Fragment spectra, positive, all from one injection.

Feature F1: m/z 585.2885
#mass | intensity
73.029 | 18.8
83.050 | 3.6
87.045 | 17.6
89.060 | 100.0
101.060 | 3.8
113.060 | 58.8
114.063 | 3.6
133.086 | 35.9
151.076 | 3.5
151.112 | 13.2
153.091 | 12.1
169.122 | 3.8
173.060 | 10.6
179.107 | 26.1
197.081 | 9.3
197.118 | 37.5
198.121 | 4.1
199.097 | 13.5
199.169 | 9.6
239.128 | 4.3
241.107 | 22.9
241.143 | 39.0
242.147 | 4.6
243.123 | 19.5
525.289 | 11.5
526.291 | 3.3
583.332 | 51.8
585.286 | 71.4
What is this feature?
Low-mass fragments fit 113.060 C6H9O2+, 89.060 C4H9O2+, 87.045 C4H7O2+, 73.029 C3H5O2+. No formula scored well. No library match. Observed at 270 s.

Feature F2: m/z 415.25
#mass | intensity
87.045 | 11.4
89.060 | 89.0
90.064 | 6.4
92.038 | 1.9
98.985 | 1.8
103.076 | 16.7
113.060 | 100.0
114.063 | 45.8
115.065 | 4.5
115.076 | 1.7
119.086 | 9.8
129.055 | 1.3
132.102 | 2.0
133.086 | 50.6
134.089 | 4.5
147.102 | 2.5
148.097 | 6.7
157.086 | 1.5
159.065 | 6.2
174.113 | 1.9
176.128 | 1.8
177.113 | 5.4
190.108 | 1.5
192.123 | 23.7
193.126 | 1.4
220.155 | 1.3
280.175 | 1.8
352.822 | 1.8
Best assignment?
Low-mass fragments fit 119.086 C9H11+, 113.060 C6H9O2+, 103.076 C5H11O2+, 89.060 C4H9O2+, 87.045 C4H7O2+. No formula scored well. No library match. Observed at 274 s.

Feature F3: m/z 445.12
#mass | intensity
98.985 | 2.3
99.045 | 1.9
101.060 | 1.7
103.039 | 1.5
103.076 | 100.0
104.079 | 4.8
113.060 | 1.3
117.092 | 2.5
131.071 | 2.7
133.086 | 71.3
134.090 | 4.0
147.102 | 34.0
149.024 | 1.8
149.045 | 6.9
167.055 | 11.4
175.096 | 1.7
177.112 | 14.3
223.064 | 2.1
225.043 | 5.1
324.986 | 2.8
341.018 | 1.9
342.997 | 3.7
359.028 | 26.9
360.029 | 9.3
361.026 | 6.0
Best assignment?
Likely metal adduct ion. Confidence 0.63. Observed at 272 s.

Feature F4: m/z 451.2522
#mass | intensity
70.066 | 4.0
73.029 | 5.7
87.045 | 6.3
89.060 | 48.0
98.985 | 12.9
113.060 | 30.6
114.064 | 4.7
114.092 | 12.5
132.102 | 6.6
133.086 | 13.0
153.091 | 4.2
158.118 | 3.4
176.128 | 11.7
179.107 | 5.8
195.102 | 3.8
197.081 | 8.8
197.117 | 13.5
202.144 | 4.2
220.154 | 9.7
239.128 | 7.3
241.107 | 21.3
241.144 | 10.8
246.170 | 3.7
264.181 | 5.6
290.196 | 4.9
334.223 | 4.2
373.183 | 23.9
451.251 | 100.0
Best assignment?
Low-mass fragments fit 132.102 C6H14NO2+, 114.092 C6H12NO+, 113.060 C6H9O2+, 89.060 C4H9O2+, 87.045 C4H7O2+, 73.029 C3H5O2+, 70.066 C4H8N+. No formula scored well. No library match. Observed at 274 s.

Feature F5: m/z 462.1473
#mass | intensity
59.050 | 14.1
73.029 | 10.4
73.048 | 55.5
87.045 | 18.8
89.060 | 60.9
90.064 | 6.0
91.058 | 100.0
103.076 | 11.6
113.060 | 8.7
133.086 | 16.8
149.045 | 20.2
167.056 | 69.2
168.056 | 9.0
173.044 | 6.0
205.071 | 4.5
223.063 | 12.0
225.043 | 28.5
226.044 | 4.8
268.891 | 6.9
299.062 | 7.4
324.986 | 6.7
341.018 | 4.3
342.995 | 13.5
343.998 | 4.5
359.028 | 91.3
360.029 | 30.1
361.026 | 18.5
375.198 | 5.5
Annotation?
Likely siloxane background ion. Confidence 0.95. Observed at 276 s.

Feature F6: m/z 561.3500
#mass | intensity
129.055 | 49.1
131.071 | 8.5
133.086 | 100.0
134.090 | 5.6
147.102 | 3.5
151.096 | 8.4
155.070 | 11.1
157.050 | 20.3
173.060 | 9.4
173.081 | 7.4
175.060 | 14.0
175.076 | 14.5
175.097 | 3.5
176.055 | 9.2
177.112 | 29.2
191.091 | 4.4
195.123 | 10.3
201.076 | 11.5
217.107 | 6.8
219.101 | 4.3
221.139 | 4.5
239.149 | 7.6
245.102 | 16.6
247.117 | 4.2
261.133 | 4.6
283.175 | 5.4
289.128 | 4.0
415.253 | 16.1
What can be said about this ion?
Low-mass fragments fit 131.071 C6H11O3+, 129.055 C6H9O3+. No formula scored well. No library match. Observed at 274 s.

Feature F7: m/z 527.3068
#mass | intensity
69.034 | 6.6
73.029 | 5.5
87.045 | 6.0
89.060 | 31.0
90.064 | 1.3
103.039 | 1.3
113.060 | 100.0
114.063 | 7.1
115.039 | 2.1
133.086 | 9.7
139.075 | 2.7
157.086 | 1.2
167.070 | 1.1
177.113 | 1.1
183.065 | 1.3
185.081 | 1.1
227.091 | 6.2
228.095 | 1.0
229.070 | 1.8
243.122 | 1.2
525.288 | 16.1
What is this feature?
Low-mass fragments fit 113.060 C6H9O2+, 89.060 C4H9O2+, 87.045 C4H7O2+, 73.029 C3H5O2+, 69.034 C4H5O+. No formula scored well. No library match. Observed at 271 s.

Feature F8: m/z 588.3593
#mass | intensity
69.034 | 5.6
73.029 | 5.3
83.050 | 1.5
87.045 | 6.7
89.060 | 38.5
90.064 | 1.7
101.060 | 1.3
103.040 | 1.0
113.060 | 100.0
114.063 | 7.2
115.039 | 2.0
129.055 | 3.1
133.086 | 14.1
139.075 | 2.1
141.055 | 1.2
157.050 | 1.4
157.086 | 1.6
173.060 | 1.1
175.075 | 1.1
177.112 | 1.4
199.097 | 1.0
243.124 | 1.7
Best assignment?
Low-mass fragments fit 113.060 C6H9O2+, 89.060 C4H9O2+, 87.045 C4H7O2+, 73.029 C3H5O2+, 69.034 C4H5O+. No formula scored well. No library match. Observed at 274 s.

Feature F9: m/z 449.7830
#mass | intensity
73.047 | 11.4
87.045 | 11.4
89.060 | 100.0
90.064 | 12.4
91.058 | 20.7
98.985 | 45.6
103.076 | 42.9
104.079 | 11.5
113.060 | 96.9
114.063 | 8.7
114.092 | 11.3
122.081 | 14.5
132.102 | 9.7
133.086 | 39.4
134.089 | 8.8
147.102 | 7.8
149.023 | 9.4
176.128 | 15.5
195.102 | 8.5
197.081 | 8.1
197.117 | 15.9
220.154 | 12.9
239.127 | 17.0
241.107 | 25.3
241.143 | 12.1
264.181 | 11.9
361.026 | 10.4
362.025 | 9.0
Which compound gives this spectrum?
Low-mass fragments fit 122.081 C4H12NO3+, 114.092 C6H12NO+, 113.060 C6H9O2+, 103.076 C5H11O2+, 89.060 C4H9O2+, 87.045 C4H7O2+. No formula scored well. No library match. Observed at 271 s.

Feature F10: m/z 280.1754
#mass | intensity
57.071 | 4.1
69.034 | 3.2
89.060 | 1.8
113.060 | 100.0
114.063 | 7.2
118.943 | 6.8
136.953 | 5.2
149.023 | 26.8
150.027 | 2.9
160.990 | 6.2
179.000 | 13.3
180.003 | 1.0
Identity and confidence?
No formula scored well. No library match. Observed at 276 s.

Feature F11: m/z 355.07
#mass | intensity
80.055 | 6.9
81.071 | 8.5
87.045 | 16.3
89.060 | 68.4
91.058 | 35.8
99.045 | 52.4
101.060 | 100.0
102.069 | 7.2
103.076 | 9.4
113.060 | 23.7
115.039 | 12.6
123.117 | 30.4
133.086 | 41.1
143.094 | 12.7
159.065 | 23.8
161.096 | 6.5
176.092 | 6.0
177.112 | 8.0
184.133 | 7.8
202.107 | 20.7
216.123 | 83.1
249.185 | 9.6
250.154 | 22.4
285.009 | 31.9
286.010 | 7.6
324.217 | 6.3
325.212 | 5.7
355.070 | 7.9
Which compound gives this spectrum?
Low-mass fragments fit 123.117 C9H15+, 115.039 C5H7O3+, 113.060 C6H9O2+, 103.076 C5H11O2+, 101.060 C5H9O2+, 99.045 C5H7O2+, 89.060 C4H9O2+, 87.045 C4H7O2+, 81.071 C6H9+. No formula scored well. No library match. Observed at 269 s.

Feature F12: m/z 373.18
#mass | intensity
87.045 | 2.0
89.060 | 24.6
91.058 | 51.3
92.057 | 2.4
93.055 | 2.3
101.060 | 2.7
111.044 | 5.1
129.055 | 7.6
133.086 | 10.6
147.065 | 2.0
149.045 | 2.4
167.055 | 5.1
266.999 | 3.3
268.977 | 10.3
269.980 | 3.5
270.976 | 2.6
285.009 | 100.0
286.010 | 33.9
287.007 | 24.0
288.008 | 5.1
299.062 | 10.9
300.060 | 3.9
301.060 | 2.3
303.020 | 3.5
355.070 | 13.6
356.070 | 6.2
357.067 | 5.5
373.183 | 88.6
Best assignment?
Low-mass fragments fit 111.044 C6H7O2+, 89.060 C4H9O2+. No formula scored well. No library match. Observed at 269 s.

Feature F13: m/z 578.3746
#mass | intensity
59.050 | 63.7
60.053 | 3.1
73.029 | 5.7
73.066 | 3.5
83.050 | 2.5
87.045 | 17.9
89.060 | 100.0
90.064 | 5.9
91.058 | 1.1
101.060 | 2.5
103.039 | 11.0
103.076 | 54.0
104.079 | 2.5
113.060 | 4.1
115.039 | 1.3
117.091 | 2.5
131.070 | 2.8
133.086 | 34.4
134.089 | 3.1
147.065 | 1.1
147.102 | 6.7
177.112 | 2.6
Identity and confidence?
Low-mass fragments fit 103.076 C5H11O2+, 103.039 C4H7O3+, 89.060 C4H9O2+, 87.045 C4H7O2+, 73.029 C3H5O2+, 59.050 C3H7O+. No formula scored well. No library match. Observed at 275 s.

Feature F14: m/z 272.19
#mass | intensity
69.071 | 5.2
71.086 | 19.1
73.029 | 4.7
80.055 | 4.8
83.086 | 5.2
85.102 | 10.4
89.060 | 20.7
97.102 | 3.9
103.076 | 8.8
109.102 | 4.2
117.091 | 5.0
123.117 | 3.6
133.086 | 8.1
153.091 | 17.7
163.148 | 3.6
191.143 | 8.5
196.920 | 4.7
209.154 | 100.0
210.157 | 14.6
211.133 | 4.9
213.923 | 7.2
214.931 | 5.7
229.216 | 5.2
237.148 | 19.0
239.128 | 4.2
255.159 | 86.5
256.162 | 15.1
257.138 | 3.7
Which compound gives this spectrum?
Low-mass fragments fit 85.102 C6H13+, 83.086 C6H11+, 71.086 C5H11+, 69.071 C5H9+. No formula scored well. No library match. Observed at 270 s.

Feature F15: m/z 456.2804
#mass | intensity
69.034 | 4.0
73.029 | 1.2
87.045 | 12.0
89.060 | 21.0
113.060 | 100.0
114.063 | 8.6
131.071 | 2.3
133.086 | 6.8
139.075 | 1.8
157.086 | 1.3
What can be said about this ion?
Low-mass fragments fit 113.060 C6H9O2+, 89.060 C4H9O2+, 87.045 C4H7O2+. No formula scored well. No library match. Observed at 273 s.

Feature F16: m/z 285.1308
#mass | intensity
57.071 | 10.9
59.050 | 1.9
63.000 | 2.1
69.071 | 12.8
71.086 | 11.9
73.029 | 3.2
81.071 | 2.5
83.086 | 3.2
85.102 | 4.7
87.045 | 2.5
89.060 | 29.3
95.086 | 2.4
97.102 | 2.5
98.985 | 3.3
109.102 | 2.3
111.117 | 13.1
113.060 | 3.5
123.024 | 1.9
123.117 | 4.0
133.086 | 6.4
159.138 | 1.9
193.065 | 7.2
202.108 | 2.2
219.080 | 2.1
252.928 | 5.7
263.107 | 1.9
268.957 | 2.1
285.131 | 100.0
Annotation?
Low-mass fragments fit 123.117 C9H15+, 113.060 C6H9O2+, 111.117 C8H15+, 109.102 C8H13+, 97.102 C7H13+, 95.086 C7H11+, 89.060 C4H9O2+, 87.045 C4H7O2+, 85.102 C6H13+, 83.086 C6H11+, 81.071 C6H9+, 73.029 C3H5O2+, 71.086 C5H11+, 69.071 C5H9+, 59.050 C3H7O+, 57.071 C4H9+. No formula scored well. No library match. Observed at 269 s.

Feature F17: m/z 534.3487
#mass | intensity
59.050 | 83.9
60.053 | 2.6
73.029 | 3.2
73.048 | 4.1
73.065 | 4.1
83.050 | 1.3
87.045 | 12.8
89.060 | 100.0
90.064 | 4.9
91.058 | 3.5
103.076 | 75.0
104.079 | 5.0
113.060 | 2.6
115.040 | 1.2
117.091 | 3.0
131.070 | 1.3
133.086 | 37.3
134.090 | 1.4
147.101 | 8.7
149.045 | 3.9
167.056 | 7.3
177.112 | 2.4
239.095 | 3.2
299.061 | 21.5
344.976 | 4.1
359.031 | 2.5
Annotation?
Low-mass fragments fit 103.076 C5H11O2+, 89.060 C4H9O2+, 87.045 C4H7O2+, 59.050 C3H7O+. No formula scored well. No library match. Observed at 273 s.

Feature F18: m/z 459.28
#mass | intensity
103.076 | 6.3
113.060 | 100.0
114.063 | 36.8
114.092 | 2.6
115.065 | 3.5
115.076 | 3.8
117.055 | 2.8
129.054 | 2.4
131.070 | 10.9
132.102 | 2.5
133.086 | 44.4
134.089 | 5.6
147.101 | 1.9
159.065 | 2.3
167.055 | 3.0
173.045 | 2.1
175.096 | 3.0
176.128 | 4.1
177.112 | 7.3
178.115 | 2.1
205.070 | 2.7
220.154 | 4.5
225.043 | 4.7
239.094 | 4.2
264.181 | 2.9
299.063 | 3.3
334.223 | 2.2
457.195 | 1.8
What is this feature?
Low-mass fragments fit 113.060 C6H9O2+, 103.076 C5H11O2+. No formula scored well. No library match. Observed at 273 s.

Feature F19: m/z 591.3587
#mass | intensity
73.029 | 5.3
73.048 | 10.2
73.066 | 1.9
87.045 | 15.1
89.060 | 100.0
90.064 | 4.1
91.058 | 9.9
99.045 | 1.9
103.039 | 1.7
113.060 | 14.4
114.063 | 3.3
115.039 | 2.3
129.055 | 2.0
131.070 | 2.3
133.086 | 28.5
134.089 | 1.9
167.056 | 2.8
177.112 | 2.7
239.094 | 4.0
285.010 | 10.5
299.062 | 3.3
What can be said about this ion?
Low-mass fragments fit 113.060 C6H9O2+, 89.060 C4H9O2+, 87.045 C4H7O2+, 73.029 C3H5O2+. No formula scored well. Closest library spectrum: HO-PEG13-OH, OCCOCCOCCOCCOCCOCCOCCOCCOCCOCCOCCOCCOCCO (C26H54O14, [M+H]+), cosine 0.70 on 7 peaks; too weak to name it. Observed at 271 s.

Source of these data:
Species: Theonella swinhoei
Mass spectrometer: Q Exactive
Study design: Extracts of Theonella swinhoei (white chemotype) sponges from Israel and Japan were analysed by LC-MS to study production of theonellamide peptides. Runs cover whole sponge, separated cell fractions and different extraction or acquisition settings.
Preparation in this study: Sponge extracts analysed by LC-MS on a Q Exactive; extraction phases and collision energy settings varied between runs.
Study: Theonella swinhoei (white chemotype)
